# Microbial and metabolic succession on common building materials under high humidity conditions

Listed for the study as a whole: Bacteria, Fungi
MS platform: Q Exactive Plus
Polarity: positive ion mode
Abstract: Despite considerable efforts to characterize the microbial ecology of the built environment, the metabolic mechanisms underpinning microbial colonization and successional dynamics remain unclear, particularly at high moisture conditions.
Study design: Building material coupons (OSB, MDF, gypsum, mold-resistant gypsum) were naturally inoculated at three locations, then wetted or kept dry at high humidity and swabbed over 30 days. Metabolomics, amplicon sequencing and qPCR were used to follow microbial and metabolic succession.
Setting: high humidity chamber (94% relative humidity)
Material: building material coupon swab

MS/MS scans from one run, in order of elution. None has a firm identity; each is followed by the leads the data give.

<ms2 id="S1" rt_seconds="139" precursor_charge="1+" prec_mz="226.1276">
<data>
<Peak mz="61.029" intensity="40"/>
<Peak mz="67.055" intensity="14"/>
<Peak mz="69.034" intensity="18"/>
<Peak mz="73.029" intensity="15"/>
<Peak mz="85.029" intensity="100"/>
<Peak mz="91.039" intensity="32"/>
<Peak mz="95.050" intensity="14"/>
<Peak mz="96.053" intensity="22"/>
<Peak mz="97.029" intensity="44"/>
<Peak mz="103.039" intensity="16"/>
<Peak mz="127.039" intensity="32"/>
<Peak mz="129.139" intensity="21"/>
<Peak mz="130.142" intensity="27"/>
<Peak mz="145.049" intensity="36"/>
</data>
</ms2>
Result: Assigned ions: 97.029 C5H5O2+, 85.029 C4H5O2+, 61.029 C2H5O2+. [M+NH4]+ of C8H16O6; a weak lead is Eleutheroside C, CCOC1OC(CO)C(O)C(O)C1O or something close to it. Class: Organooxygen compounds. Estimated probability 0.59.
Possible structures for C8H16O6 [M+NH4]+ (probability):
  0.59 Eleutheroside C, CCOC1OC(CO)C(O)C(O)C1O
  0.05 5-ethoxy-2-(hydroxymethyl)oxane-3,4,5-triol, CCOC1(O)COC(CO)C(O)C1O
  0.36 not listed

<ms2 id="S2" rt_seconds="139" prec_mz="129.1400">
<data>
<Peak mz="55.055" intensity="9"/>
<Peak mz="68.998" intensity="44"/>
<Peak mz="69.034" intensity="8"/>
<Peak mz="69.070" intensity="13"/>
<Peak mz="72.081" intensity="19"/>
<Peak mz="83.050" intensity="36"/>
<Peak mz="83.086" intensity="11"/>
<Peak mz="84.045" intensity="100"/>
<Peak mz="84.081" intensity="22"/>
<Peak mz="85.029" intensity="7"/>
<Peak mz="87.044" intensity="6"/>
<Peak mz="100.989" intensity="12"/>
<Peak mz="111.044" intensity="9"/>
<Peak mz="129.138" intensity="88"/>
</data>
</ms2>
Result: By mass alone: 84.081 C5H10N+, 83.086 C6H11+, 72.081 C4H10N+, 69.070 C5H9+. Possible markers: 84.081 (lysine or pipecolate immonium). No formula scored well. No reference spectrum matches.

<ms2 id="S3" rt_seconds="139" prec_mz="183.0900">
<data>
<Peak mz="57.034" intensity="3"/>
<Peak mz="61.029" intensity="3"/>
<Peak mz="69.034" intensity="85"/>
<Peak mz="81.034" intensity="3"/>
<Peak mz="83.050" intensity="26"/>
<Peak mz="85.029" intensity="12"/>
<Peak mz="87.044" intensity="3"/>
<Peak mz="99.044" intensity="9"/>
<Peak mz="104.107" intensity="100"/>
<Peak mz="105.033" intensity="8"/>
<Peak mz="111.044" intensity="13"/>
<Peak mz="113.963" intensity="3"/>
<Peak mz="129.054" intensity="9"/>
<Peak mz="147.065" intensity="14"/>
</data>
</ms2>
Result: By mass alone: 111.044 C6H7O2+, 104.107 C5H14NO+. Possible markers: 104.107 (choline). No formula scored well. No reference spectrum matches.
